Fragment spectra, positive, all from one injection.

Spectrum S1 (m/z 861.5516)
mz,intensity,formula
263.235,5,C18H31O+
265.252,5,C18H33O+
283.018,35,C8H12O9P+
284.021,6,
339.287,4,C21H39O3+
576.506,5,
601.520,100,C39H69O4+
602.523,48,
603.528,13,
858.521,7,
859.525,4,
Annotation?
Ion C45H82O13P+, likely [M+H]+ of C45H81O13P; structure open. Confidence 0.84. tR 606 s.

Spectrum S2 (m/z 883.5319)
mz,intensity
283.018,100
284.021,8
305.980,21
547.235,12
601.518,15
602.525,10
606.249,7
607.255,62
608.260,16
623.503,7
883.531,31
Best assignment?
Best ion formula, uncertain: C45H81NaO13P+. Confidence 0.59. tR 607 s.

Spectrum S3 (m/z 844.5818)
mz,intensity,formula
117.090,2,C6H13O2+
233.176,2,
447.300,2,
505.334,2,
506.337,2,C29H49NO4P+
563.379,3,C33H56O5P+
603.538,4,
604.546,2,
617.520,3,
618.516,2,
621.423,3,C36H62O6P+
679.473,2,
737.501,2,
844.581,100,precursor
Best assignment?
Best ion formula, uncertain: C49H83NO8P+. A better scan would help confirm this. Confidence 0.71. tR 627 s.

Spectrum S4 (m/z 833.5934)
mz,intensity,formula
117.088,11,
175.134,10,
233.174,6,C12H25O4+
263.237,7,C18H31O+
389.251,20,
447.292,12,
505.335,12,
563.375,16,C31H57NaO5P+
575.502,100,
576.506,29,
621.419,12,
679.461,11,
738.512,7,
795.547,7,
Best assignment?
Best ion formula, uncertain: C47H87NaO8P+. This ion alone may not settle the call. Confidence 0.65. tR 627 s.

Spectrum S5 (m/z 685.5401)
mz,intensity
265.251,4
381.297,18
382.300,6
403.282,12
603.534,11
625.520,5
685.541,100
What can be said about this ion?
Best ion formula, uncertain: C41H74NaO6+. tR 652 s.

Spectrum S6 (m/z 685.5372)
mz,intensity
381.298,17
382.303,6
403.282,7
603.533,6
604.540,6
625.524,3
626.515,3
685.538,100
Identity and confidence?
Best ion formula, uncertain: C41H74NaO6+. tR 654 s.

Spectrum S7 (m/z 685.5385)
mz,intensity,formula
95.086,2,C7H11+
247.246,1,
265.247,3,C16H34NaO+
381.299,11,
382.300,5,
383.304,2,
403.281,12,
404.289,2,
603.535,9,
604.535,5,
605.531,2,
625.518,6,
626.530,2,
685.538,100,precursor
What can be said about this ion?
Best ion formula, uncertain: C41H74NaO6+. tR 660 s.

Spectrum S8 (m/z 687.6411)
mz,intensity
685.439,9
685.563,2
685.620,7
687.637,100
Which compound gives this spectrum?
Ion formula C42H84N2NaO3+; adduct and structure open. This ion alone may not settle the call. tR 679 s.

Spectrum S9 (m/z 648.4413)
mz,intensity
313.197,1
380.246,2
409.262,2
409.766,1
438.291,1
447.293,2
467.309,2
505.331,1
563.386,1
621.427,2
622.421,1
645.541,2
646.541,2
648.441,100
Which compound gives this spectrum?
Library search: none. No confident formula. Neutral losses: HCN to 621.427. tR 681 s.

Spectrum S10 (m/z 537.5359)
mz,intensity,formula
281.294,13,C18H37N2+
282.278,100,C18H36NO+
283.281,20,
299.306,21,C18H39N2O+
300.307,5,
Annotation?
[M+H]+ of C34H68N2O2; a weak lead is N-[2-(hexadecanoylamino)ethyl]hexadecanamide, CCCCCCCCCCCCCCCC(=O)NCCNC(=O)CCCCCCCCCCCCCCC or something close to it. Likely class: Fatty Acyls. Confidence 0.68. tR 719 s.
Candidates for C34H68N2O2 [M+H]+, with the chance of each: 0.68 N-[2-(hexadecanoylamino)ethyl]hexadecanamide, CCCCCCCCCCCCCCCC(=O)NCCNC(=O)CCCCCCCCCCCCCCC; 0.32 none of these

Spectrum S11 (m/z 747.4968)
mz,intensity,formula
95.086,6,C7H11+
148.997,80,
263.244,7,
467.254,17,
468.258,7,
599.503,21,
600.508,8,
621.484,72,
622.487,29,
623.485,5,
743.460,6,
744.467,38,
745.471,24,
747.495,100,precursor
Annotation?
[M+Na]+ of C41H73O8P; a weak lead is CCCCCC=CCC=CCCCCCCCC(=O)OCC(COP(=O)(O)OCC)OC(=O)CCCCCCCC=CCC=CCCCCC or something close to it. Likely class: Glycerophospholipids. Confidence 0.51. tR 724 s.
Candidates for C41H73O8P [M+Na]+, with the chance of each: 0.51 CCCCCC=CCC=CCCCCCCCC(=O)OCC(COP(=O)(O)OCC)OC(=O)CCCCCCCC=CCC=CCCCCC; 0.07 CCCC=CCC=CCCCCCCCC(=O)OCC(COP(=O)(O)OCC)OC(=O)CCCCCCCCCC=CCC=CCCCCC; 0.03 CCCCC=CCC=CCCCCCCCC(=O)OCC(COP(=O)(O)OCC)OC(=O)CCCCCCCC=CCC=CCCCCCC; 0.39 none of these

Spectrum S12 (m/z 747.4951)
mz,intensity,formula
148.997,100,C2H7NaO4P+
167.006,6,C2H9NaO5P+
467.251,17,
468.258,8,
599.504,37,
600.511,12,
601.518,4,
621.487,82,
622.492,41,
623.494,7,
744.461,24,
745.471,13,
747.497,86,precursor
Which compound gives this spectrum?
[M+Na]+ of C41H73O8P; a weak lead is CCCCCC=CCC=CCCCCCCCC(=O)OCC(COP(=O)(O)OCC)OC(=O)CCCCCCCC=CCC=CCCCCC or something close to it. Likely class: Glycerophospholipids. Confidence 0.52. tR 730 s.
Candidates for C41H73O8P [M+Na]+, with the chance of each: 0.52 CCCCCC=CCC=CCCCCCCCC(=O)OCC(COP(=O)(O)OCC)OC(=O)CCCCCCCC=CCC=CCCCCC; 0.07 CCCC=CCC=CCCCCCCCC(=O)OCC(COP(=O)(O)OCC)OC(=O)CCCCCCCCCC=CCC=CCCCCC; 0.03 CCCCC=CCC=CCCCCCCCC(=O)OCC(COP(=O)(O)OCC)OC(=O)CCCCCCCC=CCC=CCCCCCC; 0.38 none of these

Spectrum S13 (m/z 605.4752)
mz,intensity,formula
127.113,5,C8H15O+
181.083,4,
183.173,5,C12H23O+
193.079,5,
383.316,29,C23H43O4+
384.323,6,
405.305,16,
411.342,8,
439.379,10,C27H51O4+
603.397,6,
603.445,6,
605.476,100,precursor
Annotation?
Ion C35H66NaO6+, likely [M+Na]+ of C35H66O6; structure open. Likely class: Glycerolipids. A better scan would help confirm this. Confidence 0.88. tR 738 s.

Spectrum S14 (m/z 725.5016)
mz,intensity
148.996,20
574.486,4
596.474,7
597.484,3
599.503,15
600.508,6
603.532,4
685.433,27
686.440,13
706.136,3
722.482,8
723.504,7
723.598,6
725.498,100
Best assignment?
Best ion formula, uncertain: C41H74O8P+. A better scan would help confirm this. tR 745 s.

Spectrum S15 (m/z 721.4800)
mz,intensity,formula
148.997,100,C2H7NaO4P+
351.226,20,
438.285,14,
467.301,16,
573.486,42,
574.486,21,
595.467,64,
596.483,20,
599.504,32,C37H68NaO4+
623.505,27,
685.436,30,
719.461,15,
719.543,22,
721.474,89,precursor
Identity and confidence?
Ion C39H71NaO8P+, likely [M+Na]+ of C39H71O8P; structure open. Likely class: Glycerophospholipids. Confidence 0.95. tR 745 s.
Candidates for C39H71O8P [M+Na]+, with the chance of each: 0.14 CCC=CCC=CCC=CCCCCCCCC(=O)OC(COC(=O)CCCCCCCCCCCCCCC)COP(=O)(O)OCC; 0.03 CCCCCC=CCC=CCC=CCCCCCCC(=O)OC(COC(=O)CCCCCCCCCCCCC)COP(=O)(O)OCC (in silico); 0.83 none of these

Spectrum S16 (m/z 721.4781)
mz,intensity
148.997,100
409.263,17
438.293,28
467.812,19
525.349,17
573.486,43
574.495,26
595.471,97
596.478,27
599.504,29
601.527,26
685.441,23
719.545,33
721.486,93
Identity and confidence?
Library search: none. No confident formula. tR 747 s.

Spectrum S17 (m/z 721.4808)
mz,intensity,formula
148.997,100,C2H7NaO4P+
351.224,21,
380.245,38,
409.265,29,
438.287,41,
447.293,22,
467.307,29,
496.327,24,
525.350,22,
525.854,24,
573.490,23,
595.473,50,
599.500,24,C37H68NaO4+
721.477,88,precursor
Identity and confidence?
Ion C39H71NaO8P+, likely [M+Na]+ of C39H71O8P; structure open. Likely class: Glycerophospholipids. A better scan would help confirm this. Confidence 0.89. tR 750 s.
Candidates for C39H71O8P [M+Na]+, with the chance of each: 0.12 CCC=CCC=CCC=CCCCCCCCC(=O)OC(COC(=O)CCCCCCCCCCCCCCC)COP(=O)(O)OCC; 0.88 none of these

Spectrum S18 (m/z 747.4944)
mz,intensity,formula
148.995,100,C2H7NaO4P+
467.255,12,
599.503,34,
600.510,15,
621.486,69,
622.488,29,
623.494,7,
725.827,9,
744.464,8,
744.845,20,
745.180,35,
745.516,24,
745.844,9,
747.495,85,precursor
Annotation?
[M+Na]+ of C41H73O8P; a weak lead is CCCCCC=CCC=CCCCCCCCC(=O)OCC(COP(=O)(O)OCC)OC(=O)CCCCCCCC=CCC=CCCCCC or something close to it. Likely class: Glycerophospholipids. Confidence 0.50. tR 763 s.
Candidates for C41H73O8P [M+Na]+, with the chance of each: 0.50 CCCCCC=CCC=CCCCCCCCC(=O)OCC(COP(=O)(O)OCC)OC(=O)CCCCCCCC=CCC=CCCCCC; 0.07 CCCC=CCC=CCCCCCCCC(=O)OCC(COP(=O)(O)OCC)OC(=O)CCCCCCCCCC=CCC=CCCCCC; 0.03 CCCCC=CCC=CCCCCCCCC(=O)OCC(COP(=O)(O)OCC)OC(=O)CCCCCCCC=CCC=CCCCCCC; 0.40 none of these

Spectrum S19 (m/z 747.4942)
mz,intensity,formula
148.996,100,C2H7NaO4P+
167.005,9,
467.251,12,
599.502,23,
600.508,10,
621.485,61,
622.491,34,
725.494,9,
744.467,9,
744.845,38,
745.178,57,
745.513,33,
745.846,18,
747.494,79,precursor
Identity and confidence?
Likely CCCCCC=CCC=CCCCCCCCC(=O)OCC(COP(=O)(O)OCC)OC(=O)CCCCCCCC=CCC=CCCCCC or a close isomer (C41H73O8P, [M+Na]+). Likely class: Glycerophospholipids. Confidence 0.84. tR 764 s.
Candidates for C41H73O8P [M+Na]+, with the chance of each: 0.31 CCCCCC=CCC=CCCCCCCCC(=O)OCC(COP(=O)(O)OCC)OC(=O)CCCCCCCC=CCC=CCCCCC; 0.21 CCCC=CCC=CCCCCCCCC(=O)OCC(COP(=O)(O)OCC)OC(=O)CCCCCCCCCC=CCC=CCCCCC; 0.07 CCCCC=CCC=CCCCCCCCC(=O)OCC(COP(=O)(O)OCC)OC(=O)CCCCCCCC=CCC=CCCCCCC; 0.41 none of these

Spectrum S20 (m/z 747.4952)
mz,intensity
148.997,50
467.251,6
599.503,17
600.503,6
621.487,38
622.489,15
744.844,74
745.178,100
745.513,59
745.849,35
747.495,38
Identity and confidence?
Best ion formula, uncertain: C41H73NaO8P+. Much of the strong signal is not assigned to this ion. tR 769 s.

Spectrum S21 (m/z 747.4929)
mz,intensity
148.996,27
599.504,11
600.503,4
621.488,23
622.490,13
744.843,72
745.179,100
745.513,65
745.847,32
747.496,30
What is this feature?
Best ion formula, uncertain: C41H73NaO8P+. Much of the strong signal is not assigned to this ion. tR 771 s.

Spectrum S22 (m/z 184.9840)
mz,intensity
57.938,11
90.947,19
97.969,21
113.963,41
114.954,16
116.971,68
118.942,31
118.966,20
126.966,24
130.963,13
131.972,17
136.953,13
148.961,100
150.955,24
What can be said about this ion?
Reads as inorganic or metal-containing ion. Confidence 0.80. tR 796 s.

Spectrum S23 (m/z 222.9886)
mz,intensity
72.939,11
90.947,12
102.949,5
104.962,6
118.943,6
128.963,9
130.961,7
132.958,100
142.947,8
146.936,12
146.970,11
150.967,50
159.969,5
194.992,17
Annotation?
Reads as inorganic or metal-containing ion. Confidence 0.80. tR 809 s.

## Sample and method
Source given for the study: food metagenome
Instrument: maXis
Sample: setting: solid material, frozen; food category: food_source_complex; method: C18 reverse phase UHPLC, ESI positive, Bruker maXis impact HD; material: Nutrition_bar_or_meal_replacement_bar_NFS; extract: ethanol-water (19:1)
Title: GFOP - Food - Beverage - Data set 1
